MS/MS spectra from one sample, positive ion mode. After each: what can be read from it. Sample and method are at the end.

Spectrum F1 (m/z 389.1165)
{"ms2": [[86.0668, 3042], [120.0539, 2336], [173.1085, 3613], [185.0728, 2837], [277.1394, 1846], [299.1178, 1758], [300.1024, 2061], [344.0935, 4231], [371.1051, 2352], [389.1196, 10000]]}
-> Mass differences fit H2O to 371.1051, CH3NO to 344.0935. No confident formula. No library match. RT 170 s.

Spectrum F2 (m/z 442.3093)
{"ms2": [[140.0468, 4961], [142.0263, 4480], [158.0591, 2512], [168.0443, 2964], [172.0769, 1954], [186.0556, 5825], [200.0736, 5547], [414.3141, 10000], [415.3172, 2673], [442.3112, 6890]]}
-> Mass differences fit CO to 414.3141. No confident formula. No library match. RT 325 s.

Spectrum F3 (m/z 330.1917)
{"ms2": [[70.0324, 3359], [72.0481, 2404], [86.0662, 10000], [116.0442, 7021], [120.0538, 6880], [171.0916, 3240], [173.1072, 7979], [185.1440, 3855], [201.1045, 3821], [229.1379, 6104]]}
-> By mass alone: 173.1072 C11H13N2+, 171.0916 C11H11N2+. No confident formula. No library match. RT 136 s.

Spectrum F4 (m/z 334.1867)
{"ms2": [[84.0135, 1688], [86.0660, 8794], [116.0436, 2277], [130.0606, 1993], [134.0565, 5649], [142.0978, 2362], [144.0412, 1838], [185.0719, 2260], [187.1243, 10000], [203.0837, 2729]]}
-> No confident formula. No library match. RT 60 s.

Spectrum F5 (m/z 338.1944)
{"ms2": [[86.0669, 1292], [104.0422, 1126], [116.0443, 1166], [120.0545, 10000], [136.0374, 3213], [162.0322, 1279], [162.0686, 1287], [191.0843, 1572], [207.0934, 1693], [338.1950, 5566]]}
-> Tentative composition C16H29NNaO5+. This ion alone may not settle the call. Confidence 0.63. RT 151 s.
Annotated peaks: 338.1950 precursor | 136.0374 C5H7NNaO2+

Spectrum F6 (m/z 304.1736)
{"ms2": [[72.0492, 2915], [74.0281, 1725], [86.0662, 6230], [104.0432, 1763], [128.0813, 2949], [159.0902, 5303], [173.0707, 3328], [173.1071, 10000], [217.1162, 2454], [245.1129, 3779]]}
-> By mass alone: 128.0813 C5H10N3O+. No confident formula. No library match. RT 53 s.

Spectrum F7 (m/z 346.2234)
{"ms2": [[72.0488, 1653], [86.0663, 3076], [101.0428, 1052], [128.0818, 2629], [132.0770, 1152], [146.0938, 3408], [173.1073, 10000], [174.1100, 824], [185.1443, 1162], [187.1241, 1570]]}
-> By mass alone: 173.1073 C11H13N2+, 128.0818 C5H10N3O+. No confident formula. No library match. RT 176 s.

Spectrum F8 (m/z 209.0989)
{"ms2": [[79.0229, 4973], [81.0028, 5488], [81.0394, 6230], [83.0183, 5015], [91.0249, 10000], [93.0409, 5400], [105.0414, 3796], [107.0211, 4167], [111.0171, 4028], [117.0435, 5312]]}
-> No confident formula. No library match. RT 188 s.

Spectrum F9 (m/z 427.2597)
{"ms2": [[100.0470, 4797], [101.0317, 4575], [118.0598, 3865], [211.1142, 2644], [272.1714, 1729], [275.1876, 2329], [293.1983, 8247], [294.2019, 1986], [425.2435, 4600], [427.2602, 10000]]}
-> No confident formula. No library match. RT 221 s.

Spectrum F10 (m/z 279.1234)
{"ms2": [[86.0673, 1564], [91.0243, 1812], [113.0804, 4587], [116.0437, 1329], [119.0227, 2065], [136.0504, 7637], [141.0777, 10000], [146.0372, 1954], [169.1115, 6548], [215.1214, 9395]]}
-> No confident formula. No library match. RT 46 s.

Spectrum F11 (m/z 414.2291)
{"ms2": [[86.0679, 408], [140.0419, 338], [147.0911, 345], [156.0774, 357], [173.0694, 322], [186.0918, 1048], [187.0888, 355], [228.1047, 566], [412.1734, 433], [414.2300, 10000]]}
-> By mass alone: 147.0911 C9H11N2+. No confident formula. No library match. RT 202 s.

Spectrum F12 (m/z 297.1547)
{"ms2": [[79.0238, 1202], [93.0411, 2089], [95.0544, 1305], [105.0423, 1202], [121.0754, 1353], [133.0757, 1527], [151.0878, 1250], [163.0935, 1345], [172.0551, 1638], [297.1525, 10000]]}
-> By mass alone: 133.0757 C8H9N2+, 121.0754 C7H9N2+. No confident formula. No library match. RT 232 s.

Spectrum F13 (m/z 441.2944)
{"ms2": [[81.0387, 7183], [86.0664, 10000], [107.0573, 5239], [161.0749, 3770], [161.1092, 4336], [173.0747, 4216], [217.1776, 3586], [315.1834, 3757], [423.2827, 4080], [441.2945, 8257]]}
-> Mass differences fit H2O to 423.2827. No confident formula. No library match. RT 299 s.

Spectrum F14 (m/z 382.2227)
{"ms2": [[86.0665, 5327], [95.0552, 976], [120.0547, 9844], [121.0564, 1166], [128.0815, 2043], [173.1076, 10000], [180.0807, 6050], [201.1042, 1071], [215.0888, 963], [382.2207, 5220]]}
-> By mass alone: 173.1076 C11H13N2+, 128.0815 C5H10N3O+. No confident formula. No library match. RT 190 s.

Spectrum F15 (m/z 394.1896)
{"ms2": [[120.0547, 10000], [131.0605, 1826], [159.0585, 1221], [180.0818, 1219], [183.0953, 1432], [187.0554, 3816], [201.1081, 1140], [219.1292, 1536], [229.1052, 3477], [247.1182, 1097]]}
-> By mass alone: 131.0605 C8H7N2+. No confident formula. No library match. RT 158 s.

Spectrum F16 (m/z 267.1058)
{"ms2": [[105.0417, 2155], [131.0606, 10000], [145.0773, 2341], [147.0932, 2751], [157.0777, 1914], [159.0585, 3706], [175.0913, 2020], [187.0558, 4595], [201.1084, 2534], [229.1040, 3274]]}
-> No confident formula. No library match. RT 190 s.

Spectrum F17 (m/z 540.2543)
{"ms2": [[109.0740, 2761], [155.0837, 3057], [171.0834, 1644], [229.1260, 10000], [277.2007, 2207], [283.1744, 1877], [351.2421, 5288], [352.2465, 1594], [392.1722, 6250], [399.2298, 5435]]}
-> No confident formula. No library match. RT 213 s.

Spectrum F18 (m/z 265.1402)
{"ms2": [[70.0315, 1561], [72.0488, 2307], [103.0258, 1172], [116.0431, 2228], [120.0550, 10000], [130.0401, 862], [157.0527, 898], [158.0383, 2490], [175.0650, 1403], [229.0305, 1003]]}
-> By mass alone: 120.0550 C6H6N3+. No confident formula. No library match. RT 133 s.

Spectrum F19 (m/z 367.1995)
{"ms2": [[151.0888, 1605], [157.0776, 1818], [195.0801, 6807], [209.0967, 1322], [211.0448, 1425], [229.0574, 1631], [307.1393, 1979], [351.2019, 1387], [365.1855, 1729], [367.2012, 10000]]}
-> Tentatively oxyphencyclimine, CN1CCCN=C1COC(=O)C(O)(c1ccccc1)C1CCCCC1 (C20H28N2O3, [M+Na]+). RT 234 s.

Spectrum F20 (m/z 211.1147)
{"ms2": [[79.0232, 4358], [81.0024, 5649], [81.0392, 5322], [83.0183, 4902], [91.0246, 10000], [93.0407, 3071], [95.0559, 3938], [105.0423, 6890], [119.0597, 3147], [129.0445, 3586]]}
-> No confident formula. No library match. RT 241 s.

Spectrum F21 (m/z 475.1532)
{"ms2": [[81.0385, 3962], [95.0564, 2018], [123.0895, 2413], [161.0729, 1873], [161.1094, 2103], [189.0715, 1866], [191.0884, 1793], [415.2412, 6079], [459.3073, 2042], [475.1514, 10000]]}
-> No confident formula. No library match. RT 244 s.

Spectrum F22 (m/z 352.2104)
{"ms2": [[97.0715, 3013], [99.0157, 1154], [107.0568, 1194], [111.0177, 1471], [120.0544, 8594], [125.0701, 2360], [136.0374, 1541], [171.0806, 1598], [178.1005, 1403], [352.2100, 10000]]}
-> Tentative composition C17H31NNaO5+. This ion alone may not settle the call. Confidence 0.68. RT 166 s.
Annotated peaks: 352.2100 precursor | 171.0806 C12H11O+ | 136.0374 C5H7NNaO2+

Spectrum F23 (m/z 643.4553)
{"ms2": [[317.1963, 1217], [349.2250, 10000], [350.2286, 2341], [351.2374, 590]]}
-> Tentative formulas, best first: C34H63N2O9+ 0.10. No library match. RT 313 s.

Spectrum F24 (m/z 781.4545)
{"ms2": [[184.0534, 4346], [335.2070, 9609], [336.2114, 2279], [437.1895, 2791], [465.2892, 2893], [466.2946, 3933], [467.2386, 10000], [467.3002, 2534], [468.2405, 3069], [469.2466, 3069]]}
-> No confident formula. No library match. RT 275 s.

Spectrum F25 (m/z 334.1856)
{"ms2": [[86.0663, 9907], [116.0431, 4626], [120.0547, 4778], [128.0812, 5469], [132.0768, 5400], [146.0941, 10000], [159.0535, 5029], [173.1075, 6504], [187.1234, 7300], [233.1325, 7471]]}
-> By mass alone: 173.1075 C11H13N2+, 128.0812 C5H10N3O+, 120.0547 C6H6N3+. No confident formula. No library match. RT 150 s.

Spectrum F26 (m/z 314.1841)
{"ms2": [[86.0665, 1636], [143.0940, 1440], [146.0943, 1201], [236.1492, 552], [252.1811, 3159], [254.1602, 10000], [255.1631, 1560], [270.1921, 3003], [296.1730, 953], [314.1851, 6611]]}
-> No confident formula. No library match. RT 180 s.

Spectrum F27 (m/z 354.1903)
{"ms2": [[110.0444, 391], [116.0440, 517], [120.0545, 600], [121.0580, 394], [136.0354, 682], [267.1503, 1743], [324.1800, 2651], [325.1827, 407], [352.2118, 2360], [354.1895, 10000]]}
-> Mass differences fit CH2O to 324.1800. No confident formula. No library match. RT 173 s.

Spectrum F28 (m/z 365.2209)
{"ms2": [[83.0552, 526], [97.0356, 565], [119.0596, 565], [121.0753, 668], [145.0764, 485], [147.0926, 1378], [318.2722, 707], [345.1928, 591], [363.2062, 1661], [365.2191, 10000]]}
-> By mass alone: 145.0764 C9H9N2+, 121.0753 C7H9N2+, 119.0596 C7H7N2+. No confident formula. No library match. RT 270 s.

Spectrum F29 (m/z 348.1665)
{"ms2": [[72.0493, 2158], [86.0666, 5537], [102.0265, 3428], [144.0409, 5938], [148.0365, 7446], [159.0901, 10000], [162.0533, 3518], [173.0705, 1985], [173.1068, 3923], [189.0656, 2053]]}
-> By mass alone: 173.1068 C11H13N2+. No confident formula. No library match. RT 53 s.

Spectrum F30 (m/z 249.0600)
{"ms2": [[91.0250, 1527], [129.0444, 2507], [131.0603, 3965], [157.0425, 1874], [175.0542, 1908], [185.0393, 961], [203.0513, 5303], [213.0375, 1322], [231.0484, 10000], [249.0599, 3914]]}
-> Mass differences fit H2O to 231.0484, 2 H2O to 213.0375. No confident formula. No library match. RT 191 s.

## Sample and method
Organism or sample type: Gomphus clavatus
Acquired on: impact HD
Study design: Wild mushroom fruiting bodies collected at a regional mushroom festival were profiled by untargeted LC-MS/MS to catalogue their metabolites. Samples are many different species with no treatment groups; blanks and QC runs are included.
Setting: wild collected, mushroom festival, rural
Extract: methanol
Material: mushroom fruiting body tissue
Dataset: Mount Pisgah Mushrooms 2019 Samples
